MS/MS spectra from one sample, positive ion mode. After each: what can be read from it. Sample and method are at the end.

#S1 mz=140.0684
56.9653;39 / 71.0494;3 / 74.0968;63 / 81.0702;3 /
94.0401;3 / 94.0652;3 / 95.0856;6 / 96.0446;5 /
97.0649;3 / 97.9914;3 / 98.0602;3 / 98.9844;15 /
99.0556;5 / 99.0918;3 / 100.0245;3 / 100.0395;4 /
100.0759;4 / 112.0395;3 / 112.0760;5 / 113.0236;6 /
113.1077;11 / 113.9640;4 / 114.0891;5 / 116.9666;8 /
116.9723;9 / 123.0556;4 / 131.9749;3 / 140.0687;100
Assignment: Ion formula probably C5H11NNaO2+. This spectrum alone may not be enough to confirm it. Much of the strong signal is not assigned to this ion. RT 158 s.

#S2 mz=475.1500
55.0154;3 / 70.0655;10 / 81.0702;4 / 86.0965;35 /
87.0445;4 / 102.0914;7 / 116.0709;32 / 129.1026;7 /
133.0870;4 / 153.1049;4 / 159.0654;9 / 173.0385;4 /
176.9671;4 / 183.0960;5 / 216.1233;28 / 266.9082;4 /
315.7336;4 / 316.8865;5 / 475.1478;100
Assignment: Fragments with one fitting formula: 133.0870 C6H13O3+, 116.0709 C5H10NO2+, 87.0445 C4H7O2+, 86.0965 C5H12N+, 81.0702 C6H9+, 70.0655 C4H8N+. Candidate ion formulas, none certain: C18H27N4O9S+ (80% of fragment height). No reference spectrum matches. RT 162 s.

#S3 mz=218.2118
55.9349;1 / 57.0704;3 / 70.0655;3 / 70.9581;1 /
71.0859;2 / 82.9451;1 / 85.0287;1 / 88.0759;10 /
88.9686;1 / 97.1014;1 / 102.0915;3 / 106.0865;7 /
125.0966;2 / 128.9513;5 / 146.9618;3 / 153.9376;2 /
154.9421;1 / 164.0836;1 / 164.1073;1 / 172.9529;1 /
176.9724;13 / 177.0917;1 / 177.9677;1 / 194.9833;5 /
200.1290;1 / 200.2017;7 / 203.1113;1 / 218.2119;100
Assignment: Composition C12H28NO2+; not identified further. RT 166 s.
Peaks: 57.0704 = C4H9+ | 71.0859 = C5H11+ | 97.1014 = C7H13+ | 200.2017 = C12H26NO+ (H2O lost) | 218.2119 = C12H28NO2+ (precursor)

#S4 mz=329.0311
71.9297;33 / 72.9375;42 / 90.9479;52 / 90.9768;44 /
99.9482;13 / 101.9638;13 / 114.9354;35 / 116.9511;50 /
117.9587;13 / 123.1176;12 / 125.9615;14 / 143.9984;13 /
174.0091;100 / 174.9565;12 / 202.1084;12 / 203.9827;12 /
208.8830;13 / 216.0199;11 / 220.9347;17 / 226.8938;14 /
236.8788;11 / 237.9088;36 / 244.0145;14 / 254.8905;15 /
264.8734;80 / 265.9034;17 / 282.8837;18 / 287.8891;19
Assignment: Reads as inorganic or metal-containing ion. RT 167 s.

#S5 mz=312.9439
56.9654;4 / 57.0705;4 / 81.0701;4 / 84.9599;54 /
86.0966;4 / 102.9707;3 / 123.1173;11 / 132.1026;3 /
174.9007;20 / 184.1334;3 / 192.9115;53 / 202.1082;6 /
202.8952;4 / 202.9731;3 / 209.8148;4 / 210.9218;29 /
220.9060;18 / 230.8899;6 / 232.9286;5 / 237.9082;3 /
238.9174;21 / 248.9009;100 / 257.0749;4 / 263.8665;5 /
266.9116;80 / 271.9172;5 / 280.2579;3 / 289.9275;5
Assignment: Reads as inorganic or metal-containing ion. RT 168 s.

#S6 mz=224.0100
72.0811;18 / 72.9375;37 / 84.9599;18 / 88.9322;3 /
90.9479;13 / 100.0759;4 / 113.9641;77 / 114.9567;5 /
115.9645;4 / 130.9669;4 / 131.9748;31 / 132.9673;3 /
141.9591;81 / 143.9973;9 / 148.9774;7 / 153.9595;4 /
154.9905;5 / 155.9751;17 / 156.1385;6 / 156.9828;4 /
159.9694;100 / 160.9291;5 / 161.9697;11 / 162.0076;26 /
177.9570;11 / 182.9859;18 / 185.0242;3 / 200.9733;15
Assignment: Reads as inorganic or metal-containing ion. RT 171 s.

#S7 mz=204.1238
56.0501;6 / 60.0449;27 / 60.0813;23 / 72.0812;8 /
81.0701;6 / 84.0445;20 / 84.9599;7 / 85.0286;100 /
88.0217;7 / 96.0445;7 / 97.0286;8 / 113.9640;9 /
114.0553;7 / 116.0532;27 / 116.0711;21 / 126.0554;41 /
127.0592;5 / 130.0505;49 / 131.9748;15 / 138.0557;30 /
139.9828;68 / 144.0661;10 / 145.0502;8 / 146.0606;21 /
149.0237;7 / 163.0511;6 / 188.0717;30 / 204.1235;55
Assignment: Fragments with one fitting formula: 144.0661 C6H10NO3+, 130.0505 C5H8NO3+, 116.0711 C5H10NO2+, 114.0553 C5H8NO2+, 85.0286 C4H5O2+, 84.0445 C4H6NO+, 81.0701 C6H9+, 72.0812 C4H10N+, 60.0813 C3H10N+, 60.0449 C2H6NO+, 56.0501 C3H6N+. Formula: undetermined. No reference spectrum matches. RT 178 s.

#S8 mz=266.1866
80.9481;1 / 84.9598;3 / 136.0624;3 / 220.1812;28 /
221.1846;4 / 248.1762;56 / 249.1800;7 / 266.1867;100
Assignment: Ion C14H24N3O2+, likely [M+H]+ of C14H23N3O2; structure open. RT 179 s.
Peaks: 220.1812 = C13H22N3+ (CH2O2 lost) | 248.1762 = C14H22N3O+ (H2O lost) | 266.1867 = C14H24N3O2+ (precursor)

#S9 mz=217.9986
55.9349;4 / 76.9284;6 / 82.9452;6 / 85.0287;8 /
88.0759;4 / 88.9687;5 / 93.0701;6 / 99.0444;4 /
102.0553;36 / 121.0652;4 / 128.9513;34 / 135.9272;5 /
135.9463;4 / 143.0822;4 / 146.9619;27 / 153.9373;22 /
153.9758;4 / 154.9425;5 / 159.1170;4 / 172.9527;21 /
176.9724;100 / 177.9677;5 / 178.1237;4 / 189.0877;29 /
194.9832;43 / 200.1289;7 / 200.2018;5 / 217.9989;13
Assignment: Likely iron adduct ion: FeC5H10N2O4+. RT 181 s.

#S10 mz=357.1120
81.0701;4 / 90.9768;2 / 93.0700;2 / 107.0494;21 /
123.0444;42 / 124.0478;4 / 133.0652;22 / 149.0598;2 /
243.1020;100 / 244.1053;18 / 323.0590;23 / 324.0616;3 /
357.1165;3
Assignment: Ion formula probably C15H21N2O6S+. Another ion of the same compound would help confirm this. RT 183 s.

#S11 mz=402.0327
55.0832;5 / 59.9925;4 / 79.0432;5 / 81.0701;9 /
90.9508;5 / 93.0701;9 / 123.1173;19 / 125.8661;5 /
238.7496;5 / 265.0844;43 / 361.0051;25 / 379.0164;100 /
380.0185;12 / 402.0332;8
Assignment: Fragments with one fitting formula: 123.1173 C9H15+, 93.0701 C7H9+, 81.0701 C6H9+. Formula: undetermined. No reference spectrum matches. RT 184 s.

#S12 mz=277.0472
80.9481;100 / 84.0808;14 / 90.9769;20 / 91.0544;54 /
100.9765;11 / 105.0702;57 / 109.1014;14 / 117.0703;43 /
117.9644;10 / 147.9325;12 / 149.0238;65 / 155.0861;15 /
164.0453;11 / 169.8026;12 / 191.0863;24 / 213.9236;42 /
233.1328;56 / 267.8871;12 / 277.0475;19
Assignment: Fragments with one fitting formula: 117.0703 C9H9+, 109.1014 C8H13+, 105.0702 C8H9+, 91.0544 C7H7+, 84.0808 C5H10N+. Formula: undetermined. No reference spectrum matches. RT 186 s.

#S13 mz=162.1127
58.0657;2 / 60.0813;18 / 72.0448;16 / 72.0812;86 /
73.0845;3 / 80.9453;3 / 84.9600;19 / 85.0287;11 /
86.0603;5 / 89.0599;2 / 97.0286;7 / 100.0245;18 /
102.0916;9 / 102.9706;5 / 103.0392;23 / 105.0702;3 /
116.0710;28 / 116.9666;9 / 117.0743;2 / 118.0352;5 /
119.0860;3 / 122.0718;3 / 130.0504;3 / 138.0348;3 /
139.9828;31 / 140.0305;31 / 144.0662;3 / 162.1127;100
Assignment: Mass differences fit C2H6O to 116.0710, C3H9N to 103.0392, C2H4O2 to 102.0916. Fragments with one fitting formula: 116.0710 C5H10NO2+, 103.0392 C4H7O3+, 86.0603 C4H8NO+, 72.0812 C4H10N+, 72.0448 C3H6NO+, 60.0813 C3H10N+. Formula: undetermined. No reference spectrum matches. RT 187 s.

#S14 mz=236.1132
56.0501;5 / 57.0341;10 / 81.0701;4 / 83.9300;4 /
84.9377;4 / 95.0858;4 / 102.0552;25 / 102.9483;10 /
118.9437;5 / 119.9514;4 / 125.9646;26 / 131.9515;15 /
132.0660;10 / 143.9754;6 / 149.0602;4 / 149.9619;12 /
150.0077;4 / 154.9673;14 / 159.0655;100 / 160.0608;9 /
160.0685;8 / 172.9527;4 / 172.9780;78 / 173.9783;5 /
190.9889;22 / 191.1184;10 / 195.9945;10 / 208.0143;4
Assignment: Composition C9H18NO6+; not identified further. Much of the strong signal is not assigned to this ion. RT 189 s.

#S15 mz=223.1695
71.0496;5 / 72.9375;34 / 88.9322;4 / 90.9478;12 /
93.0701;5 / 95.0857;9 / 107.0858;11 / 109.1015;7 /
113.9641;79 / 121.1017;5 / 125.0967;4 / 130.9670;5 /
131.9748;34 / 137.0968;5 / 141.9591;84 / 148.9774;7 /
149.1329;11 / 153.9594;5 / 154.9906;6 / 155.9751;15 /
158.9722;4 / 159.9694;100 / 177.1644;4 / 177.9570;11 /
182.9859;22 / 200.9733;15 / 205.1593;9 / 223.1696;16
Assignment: Composition C14H23O2+; not identified further. Another ion of the same compound would help confirm this. Much of the strong signal is not assigned to this ion. RT 192 s.

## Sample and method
Organism or sample type: Mus musculus
Acquired on: Q Exactive
Preparation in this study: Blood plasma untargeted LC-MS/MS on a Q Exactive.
Run details: time: 10 weeks; material: blood plasma
Dataset: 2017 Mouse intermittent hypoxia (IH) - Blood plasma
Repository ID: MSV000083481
